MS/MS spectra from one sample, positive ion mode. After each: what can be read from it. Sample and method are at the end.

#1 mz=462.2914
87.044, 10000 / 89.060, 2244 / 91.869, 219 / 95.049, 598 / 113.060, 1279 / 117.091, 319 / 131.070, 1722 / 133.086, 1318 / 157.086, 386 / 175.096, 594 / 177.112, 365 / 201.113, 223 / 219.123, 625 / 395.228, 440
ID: Ion C19H44NO11+, likely [M+NH4]+ of C19H40O11; structure open. Elutes at 130 s.
Possible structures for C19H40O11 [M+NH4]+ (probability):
  COC(O)COCCOCCOCCOCCOCCOCCOCCOCCO: 0.18
  OCCOCCOCCOCCOCCOCCOCCOCCOCCOCO: 0.05
  something else: 0.77
Assigned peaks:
  m/z 87.044 C4H7O2+
  m/z 89.060 C4H9O2+
  m/z 95.049 C6H7O+
  m/z 113.060 C6H9O2+
  m/z 131.070 C6H11O3+
  m/z 133.086 C6H13O3+
  m/z 175.096 C8H15O4+
  m/z 219.123 C10H19O5+
  m/z 395.228 C18H35O9+ (CH9NO2 lost)

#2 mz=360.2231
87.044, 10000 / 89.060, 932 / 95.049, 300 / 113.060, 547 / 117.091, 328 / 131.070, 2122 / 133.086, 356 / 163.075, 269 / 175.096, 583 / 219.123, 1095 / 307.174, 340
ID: Low-mass fragments fit 131.070 C6H11O3+, 113.060 C6H9O2+, 89.060 C4H9O2+, 87.044 C4H7O2+. Elutes at 100 s.

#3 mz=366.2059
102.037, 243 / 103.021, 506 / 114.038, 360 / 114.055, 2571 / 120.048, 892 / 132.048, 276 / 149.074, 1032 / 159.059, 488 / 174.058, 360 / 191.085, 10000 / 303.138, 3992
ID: Formula candidates: C15H32N3O5S+, score 0.82. Top candidate: [M+H]+ of C15H31N3O5S. If C15H32N3O5S+: assigned ions: 303.138 C13H23N2O4S+, 159.059 C6H11N2OS+, 149.074 C5H13N2OS+, 120.048 C4H10NOS+, 114.055 C5H8NO2+, 103.021 C4H7OS+. Elutes at 122 s.

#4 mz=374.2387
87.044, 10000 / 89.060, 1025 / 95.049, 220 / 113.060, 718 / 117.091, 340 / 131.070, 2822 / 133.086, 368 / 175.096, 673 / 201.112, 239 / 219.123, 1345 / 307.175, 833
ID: Ion formula probably C15H36NO9+. Elutes at 114 s.
Possible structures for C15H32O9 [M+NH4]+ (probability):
  COC(O)COCCOCCOCCOCCOCCOCCO: 0.41
  something else: 0.59
Assigned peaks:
  m/z 87.044 C4H7O2+
  m/z 89.060 C4H9O2+
  m/z 113.060 C6H9O2+
  m/z 131.070 C6H11O3+
  m/z 175.096 C8H15O4+ (C7H21NO5 lost)
  m/z 307.175 C14H27O7+ (CH9NO2 lost)

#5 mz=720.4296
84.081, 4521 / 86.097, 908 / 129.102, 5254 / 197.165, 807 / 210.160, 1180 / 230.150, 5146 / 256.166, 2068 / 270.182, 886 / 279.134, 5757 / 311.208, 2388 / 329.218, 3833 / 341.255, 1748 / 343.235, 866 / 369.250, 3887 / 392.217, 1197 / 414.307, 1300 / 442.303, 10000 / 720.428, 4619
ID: Ion C35H58N7O9+, likely [M+H]+ of C35H57N7O9; structure open. Elutes at 127 s.
Assigned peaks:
  m/z 84.081 C5H10N+
  m/z 86.097 C5H12N+
  m/z 129.102 C6H13N2O+
  m/z 197.165 C11H21N2O+
  m/z 210.160 C11H20N3O+
  m/z 230.150 C10H20N3O3+
  m/z 256.166 C12H22N3O3+
  m/z 270.182 C13H24N3O3+
  m/z 279.134 C14H19N2O4+
  m/z 311.208 C15H27N4O3+
  m/z 329.218 C15H29N4O4+
  m/z 341.255 C17H33N4O3+
  m/z 343.235 C16H31N4O4+
  m/z 369.250 C18H33N4O4+
  m/z 392.217 C18H28N6O4+•
  m/z 414.307 C20H40N5O4+
  m/z 720.428 C35H58N7O9+ precursor

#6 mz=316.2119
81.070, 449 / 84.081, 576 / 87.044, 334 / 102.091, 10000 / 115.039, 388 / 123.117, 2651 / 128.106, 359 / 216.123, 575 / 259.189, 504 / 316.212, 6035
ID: Ion C16H30NO5+, likely [M+H]+ of C16H29NO5; structure open. Likely class: Fatty Acyls. Elutes at 106 s.
Possible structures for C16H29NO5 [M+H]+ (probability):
  COC(=O)CCC(=O)OCCN1C(C)(C)CC(O)CC1(C)C: 0.11
  CC1(C)CC(OC(=O)CCCC(=O)O)CC(C)(C)N1CCO (in silico): 0.03
  COC(=O)CCC(=O)OC1CC(C)(C)N(CCO)C(C)(C)C1 (in silico): 0.03
  something else: 0.83
Assigned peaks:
  m/z 81.070 C6H9+
  m/z 84.081 C5H10N+
  m/z 102.091 C5H12NO+
  m/z 123.117 C9H15+ (C7H15NO5 lost)
  m/z 216.123 C10H18NO4+ (C6H12O lost)
  m/z 316.212 C16H30NO5+ precursor

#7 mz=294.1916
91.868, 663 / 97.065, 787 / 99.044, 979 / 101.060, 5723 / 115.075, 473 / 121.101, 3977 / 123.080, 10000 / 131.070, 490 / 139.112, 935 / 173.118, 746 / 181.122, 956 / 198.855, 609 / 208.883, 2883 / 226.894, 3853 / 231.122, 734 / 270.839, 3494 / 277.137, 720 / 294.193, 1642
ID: Ion formula probably C13H28NO6+. This spectrum alone may not be enough to confirm it. Elutes at 136 s.
Assigned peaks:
  m/z 97.065 C6H9O+ (C7H19NO5 lost)
  m/z 99.044 C5H7O2+ (C8H21NO4 lost)
  m/z 101.060 C5H9O2+ (C8H19NO4 lost)
  m/z 115.075 C6H11O2+ (C7H17NO4 lost)
  m/z 121.101 C9H13+ (C4H15NO6 lost)
  m/z 123.080 C8H11O+ (C5H17NO5 lost)
  m/z 131.070 C6H11O3+ (C7H17NO3 lost)
  m/z 139.112 C9H15O+ (C4H13NO5 lost)
  m/z 173.118 C9H17O3+ (C4H11NO3 lost)
  m/z 181.122 C11H17O2+ (C2H11NO4 lost)
  m/z 231.122 C11H19O5+ (C2H9NO lost)
  m/z 294.193 C13H28NO6+ precursor

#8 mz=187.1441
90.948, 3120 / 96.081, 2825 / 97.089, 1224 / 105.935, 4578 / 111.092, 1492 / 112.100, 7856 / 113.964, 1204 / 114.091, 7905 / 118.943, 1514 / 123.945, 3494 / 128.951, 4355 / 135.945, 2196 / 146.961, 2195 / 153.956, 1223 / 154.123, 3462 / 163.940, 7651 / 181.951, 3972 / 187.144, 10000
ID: Ion C9H19N2O2+, likely [M+H]+ of C9H18N2O2; structure open. Much of the strong signal is not assigned to this ion. Elutes at 50 s.

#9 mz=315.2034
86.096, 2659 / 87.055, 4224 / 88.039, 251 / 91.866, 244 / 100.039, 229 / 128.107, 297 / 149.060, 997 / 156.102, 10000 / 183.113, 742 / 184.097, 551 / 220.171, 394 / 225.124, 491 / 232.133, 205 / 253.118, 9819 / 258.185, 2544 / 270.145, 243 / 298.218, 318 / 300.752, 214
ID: Low-mass fragments fit 156.102 C8H14NO2+, 87.055 C3H7N2O+, 86.096 C5H12N+. Commonly read as 86.096 (leucine or isoleucine immonium), though other structures fit. Elutes at 148 s.

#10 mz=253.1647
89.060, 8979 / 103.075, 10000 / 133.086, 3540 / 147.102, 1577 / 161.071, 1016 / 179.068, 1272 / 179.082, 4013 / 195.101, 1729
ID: [M+H]+ of C11H24O6, probably 2,5,8,11,14-Pentaoxahexadecan-16-ol, COCCOCCOCCOCCOCCO. Elutes at 106 s.
Possible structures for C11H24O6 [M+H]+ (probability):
  2,5,8,11,14-Pentaoxahexadecan-16-ol, COCCOCCOCCOCCOCCO: 0.81
  something else: 0.19
Assigned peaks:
  m/z 89.060 C4H9O2+ (C7H16O4 lost)
  m/z 103.075 C5H11O2+ from *CCOCCOC
  m/z 133.086 C6H13O3+ (C5H12O3 lost)
  m/z 147.102 C7H15O3+ from *CCOCCOCCOC

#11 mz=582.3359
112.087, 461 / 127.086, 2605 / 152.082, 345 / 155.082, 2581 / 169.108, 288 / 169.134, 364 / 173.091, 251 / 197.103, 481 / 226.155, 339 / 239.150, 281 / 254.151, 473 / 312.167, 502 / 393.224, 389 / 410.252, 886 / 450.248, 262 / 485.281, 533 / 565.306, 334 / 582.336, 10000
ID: Low-mass fragments fit 169.134 C9H17N2O+, 169.108 C7H13N4O+, 155.082 C7H11N2O2+, 152.082 C7H10N3O+, 127.086 C6H11N2O+, 112.087 C5H10N3+. Elutes at 37 s.

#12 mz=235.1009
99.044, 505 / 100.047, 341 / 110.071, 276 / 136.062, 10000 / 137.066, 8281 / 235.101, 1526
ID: Low-mass fragments fit 136.062 C5H6N5+, 99.044 C5H7O2+. Commonly read as 136.062 (protonated adenine), though other structures fit. Elutes at 43 s.

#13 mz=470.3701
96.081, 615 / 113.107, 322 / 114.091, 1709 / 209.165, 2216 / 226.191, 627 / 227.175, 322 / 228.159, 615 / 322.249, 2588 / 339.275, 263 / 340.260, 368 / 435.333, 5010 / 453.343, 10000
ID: Tentatively O=C1CCCCCNC(=O)CCCCCNC(=O)CCCCCNC(=O)CCCCCN1 (C24H44N4O4, [M+NH4]+). Likely class: Lactams. Elutes at 140 s.
Possible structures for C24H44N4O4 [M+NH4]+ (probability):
  O=C1CCCCCNC(=O)CCCCCNC(=O)CCCCCNC(=O)CCCCCN1: 0.63
  something else: 0.37
Assigned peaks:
  m/z 96.081 C6H10N+
  m/z 114.091 C6H12NO+
  m/z 209.165 C12H21N2O+
  m/z 226.191 C12H24N3O+
  m/z 228.159 C12H22NO3+
  m/z 322.249 C18H32N3O2+ (C6H16N2O2 lost)
  m/z 435.333 C24H43N4O3+ (H2O + NH3 lost)
  m/z 453.343 C24H45N4O4+ (NH3 lost)

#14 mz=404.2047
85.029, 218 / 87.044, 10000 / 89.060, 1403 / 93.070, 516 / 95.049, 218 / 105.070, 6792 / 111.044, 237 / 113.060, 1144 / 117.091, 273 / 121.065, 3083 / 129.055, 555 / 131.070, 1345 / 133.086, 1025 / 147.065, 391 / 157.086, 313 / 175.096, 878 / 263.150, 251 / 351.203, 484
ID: Low-mass fragments fit 133.086 C6H13O3+, 131.070 C6H11O3+, 129.055 C6H9O3+, 121.065 C8H9O+, 113.060 C6H9O2+, 105.070 C8H9+, 93.070 C7H9+, 89.060 C4H9O2+, 87.044 C4H7O2+. Formula candidates: C20H31NNaO6+, score 0.18. Elutes at 111 s.

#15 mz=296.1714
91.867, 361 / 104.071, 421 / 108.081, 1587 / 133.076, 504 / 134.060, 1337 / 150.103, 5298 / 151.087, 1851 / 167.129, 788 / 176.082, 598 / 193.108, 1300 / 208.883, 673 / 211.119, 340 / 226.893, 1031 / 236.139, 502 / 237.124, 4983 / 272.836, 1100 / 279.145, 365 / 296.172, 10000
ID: Losses from the precursor: C5H7NO3 to 167.129. Formula candidates: C13H22N5O3+, score 0.72. If C13H22N5O3+: fragment formulas: 279.145 C13H19N4O3+, 237.124 C12H17N2O3+, 236.139 C12H18N3O2+, 211.119 C9H15N4O2+, 193.108 C9H13N4O+, 176.082 C9H10N3O+, 167.129 C8H15N4+, 151.087 C8H11N2O+, 150.103 C8H12N3+, 134.060 C8H8NO+, 133.076 C8H9N2+, 108.081 C7H10N+, 104.071 C4H10NO2+. Elutes at 117 s.

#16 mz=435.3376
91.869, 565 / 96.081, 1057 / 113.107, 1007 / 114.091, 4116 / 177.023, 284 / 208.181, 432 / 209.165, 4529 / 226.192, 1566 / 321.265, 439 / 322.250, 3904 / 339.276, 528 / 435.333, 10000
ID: Low-mass fragments fit 114.091 C6H12NO+, 113.107 C6H13N2+, 96.081 C6H10N+. Elutes at 141 s.

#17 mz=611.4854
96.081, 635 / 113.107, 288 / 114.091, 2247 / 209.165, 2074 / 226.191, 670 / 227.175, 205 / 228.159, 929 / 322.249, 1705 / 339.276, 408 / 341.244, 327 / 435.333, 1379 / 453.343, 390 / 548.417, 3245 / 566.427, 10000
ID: Losses from the precursor: C2H7N to 566.427. Low-mass fragments fit 114.091 C6H12NO+, 96.081 C6H10N+. Elutes at 154 s.

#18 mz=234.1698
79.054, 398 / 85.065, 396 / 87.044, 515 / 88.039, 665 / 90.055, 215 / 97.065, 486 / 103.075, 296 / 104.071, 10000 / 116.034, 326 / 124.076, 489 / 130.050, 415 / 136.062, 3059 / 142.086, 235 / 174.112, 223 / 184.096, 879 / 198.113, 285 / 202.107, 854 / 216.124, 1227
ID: Ion formula probably C11H24NO4+. Elutes at 94 s.
Assigned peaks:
  m/z 87.044 C4H7O2+ (C7H17NO2 lost)
  m/z 88.039 C3H6NO2+ (C8H18O2 lost)
  m/z 97.065 C6H9O+ (C5H15NO3 lost)
  m/z 104.071 C4H10NO2+ (C7H14O2 lost)
  m/z 124.076 C7H10NO+ (C4H14O3 lost)

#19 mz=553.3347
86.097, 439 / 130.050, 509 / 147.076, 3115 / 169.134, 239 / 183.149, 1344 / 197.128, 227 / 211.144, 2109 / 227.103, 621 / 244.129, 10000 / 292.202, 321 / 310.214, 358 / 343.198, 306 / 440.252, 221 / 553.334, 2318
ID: Tentatively CC(C)CC(N)C(=O)N1CCCC1C(=O)NC(C(=O)N1CCCC1C(=O)NC(CCC(N)=O)C(=O)O)C(C)C or a related isomer (C26H44N6O7, [M+H]+). Elutes at 120 s.
Possible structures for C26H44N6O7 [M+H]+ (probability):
  CC(C)CC(N)C(=O)N1CCCC1C(=O)NC(C(=O)N1CCCC1C(=O)NC(CCC(N)=O)C(=O)O)C(C)C: 0.53
  CCC(C)C(N)C(=O)N1CCCC1C(=O)NC(C(=O)N1CCCC1C(=O)NC(CCC(N)=O)C(=O)O)C(C)C (in silico): 0.07
  something else: 0.40
Assigned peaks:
  m/z 86.097 C5H12N+
  m/z 130.050 C5H8NO3+
  m/z 147.076 C5H11N2O3+
  m/z 183.149 C10H19N2O+
  m/z 211.144 C11H19N2O2+
  m/z 227.103 C10H15N2O4+
  m/z 244.129 C10H18N3O4+
  m/z 553.334 C26H45N6O7+ precursor

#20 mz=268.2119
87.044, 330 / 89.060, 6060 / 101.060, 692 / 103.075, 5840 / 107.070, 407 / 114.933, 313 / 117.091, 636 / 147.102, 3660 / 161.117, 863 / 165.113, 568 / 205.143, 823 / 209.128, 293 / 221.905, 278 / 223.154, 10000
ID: Ion C12H30NO5+, likely [M+NH4]+ of C12H26O5; structure open. Likely class: Organooxygen compounds. Elutes at 102 s.
Assigned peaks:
  m/z 89.060 C4H9O2+ (C8H21NO3 lost)
  m/z 101.060 C5H9O2+ (C7H21NO3 lost)
  m/z 103.075 C5H11O2+ (C7H19NO3 lost)
  m/z 107.070 C4H11O3+ (C8H19NO2 lost)
  m/z 117.091 C6H13O2+ (C6H17NO3 lost)
  m/z 147.102 C7H15O3+ (C5H15NO2 lost)
  m/z 165.113 C7H17O4+ (C5H13NO lost)
  m/z 205.143 C10H21O4+ (C2H9NO lost)
  m/z 223.154 C10H23O5+ (C2H7N lost)

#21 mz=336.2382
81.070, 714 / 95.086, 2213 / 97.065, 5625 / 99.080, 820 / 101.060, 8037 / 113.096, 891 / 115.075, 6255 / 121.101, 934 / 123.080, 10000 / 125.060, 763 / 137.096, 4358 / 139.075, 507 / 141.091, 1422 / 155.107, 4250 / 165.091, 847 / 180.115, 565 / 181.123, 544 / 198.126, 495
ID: Ion C16H34NO6+, likely [M+NH4]+ of C16H30O6; structure open. Elutes at 98 s.
Assigned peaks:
  m/z 81.070 C6H9+
  m/z 95.086 C7H11+
  m/z 97.065 C6H9O+
  m/z 99.080 C6H11O+
  m/z 101.060 C5H9O2+
  m/z 113.096 C7H13O+
  m/z 115.075 C6H11O2+
  m/z 121.101 C9H13+
  m/z 123.080 C8H11O+
  m/z 125.060 C7H9O2+
  m/z 137.096 C9H13O+ (C7H21NO5 lost)
  m/z 139.075 C8H11O2+ (C8H23NO4 lost)
  m/z 141.091 C8H13O2+ (C8H21NO4 lost)
  m/z 155.107 C9H15O2+ (C7H19NO4 lost)
  m/z 165.091 C10H13O2+ (C6H21NO4 lost)
  m/z 181.123 C11H17O2+ (C5H17NO4 lost)

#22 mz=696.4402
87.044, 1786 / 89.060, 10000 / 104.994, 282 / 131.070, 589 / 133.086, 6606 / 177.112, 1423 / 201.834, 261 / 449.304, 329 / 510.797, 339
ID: [M+NH4]+ of C30H62O16, probably HO-PEG15-OH, OCCOCCOCCOCCOCCOCCOCCOCCOCCOCCOCCOCCOCCOCCOCCO. Elutes at 156 s.
Possible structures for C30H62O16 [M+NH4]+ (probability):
  HO-PEG15-OH, OCCOCCOCCOCCOCCOCCOCCOCCOCCOCCOCCOCCOCCOCCOCCO: 0.89
  something else: 0.11
Assigned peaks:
  m/z 87.044 C4H7O2+
  m/z 89.060 C4H9O2+ from *CCOCCO
  m/z 131.070 C6H11O3+
  m/z 133.086 C6H13O3+ from *CCOCCOCCO
  m/z 177.112 C8H17O4+ from *CCOCCOCCOCCO

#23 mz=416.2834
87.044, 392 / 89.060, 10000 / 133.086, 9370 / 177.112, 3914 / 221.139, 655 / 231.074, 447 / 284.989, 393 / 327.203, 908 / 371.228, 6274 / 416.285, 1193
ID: Low-mass fragments fit 133.086 C6H13O3+, 89.060 C4H9O2+. Commonly read as 133.086 (polyethylene glycol unit), 89.060 (polyethylene glycol unit), though other structures fit. Elutes at 119 s.

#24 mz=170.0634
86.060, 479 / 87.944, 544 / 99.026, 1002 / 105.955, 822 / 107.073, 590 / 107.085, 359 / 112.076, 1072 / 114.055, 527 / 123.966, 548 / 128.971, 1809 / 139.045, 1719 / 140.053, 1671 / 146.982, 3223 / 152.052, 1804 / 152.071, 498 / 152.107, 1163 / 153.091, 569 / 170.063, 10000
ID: Composition C8H12NOS+; not identified further. This ion alone may not settle the call. Elutes at 46 s.

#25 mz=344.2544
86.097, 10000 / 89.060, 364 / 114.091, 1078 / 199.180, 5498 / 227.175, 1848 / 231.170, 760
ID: Tentatively Leu-Ile-Val, CCC(C)C(NC(=O)C(N)CC(C)C)C(=O)NC(C(=O)O)C(C)C or a related isomer (C17H33N3O4, [M+H]+). Elutes at 131 s.
Possible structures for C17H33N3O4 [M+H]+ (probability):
  Ile-Ile-Val, CCC(C)C(N)C(=O)NC(C(=O)NC(C(=O)O)C(C)C)C(C)CC: 0.18
  Leu-Ile-Val, CCC(C)C(NC(=O)C(N)CC(C)C)C(=O)NC(C(=O)O)C(C)C: 0.07
  Ile-Leu-Val, CCC(C)C(N)C(=O)NC(CC(C)C)C(=O)NC(C(=O)O)C(C)C: 0.07
  Leu-Leu-Val, CC(C)CC(N)C(=O)NC(CC(C)C)C(=O)NC(C(=O)O)C(C)C: 0.05
  something else: 0.63
Assigned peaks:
  m/z 86.097 C5H12N+
  m/z 114.091 C6H12NO+
  m/z 199.180 C11H23N2O+ (C6H11NO3 lost)
  m/z 227.175 C12H23N2O2+ (C5H11NO2 lost)
  m/z 231.170 C11H23N2O3+ (C6H11NO lost)

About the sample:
Sample origin: Pseudomonas psychrophila
Instrument: Q Exactive
Preparation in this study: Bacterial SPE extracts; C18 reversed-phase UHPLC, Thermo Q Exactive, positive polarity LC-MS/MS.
Method: C18 RP, positive, Q Exactive
Treatment: 3 mM iron added
Dose: 3 mM
Title: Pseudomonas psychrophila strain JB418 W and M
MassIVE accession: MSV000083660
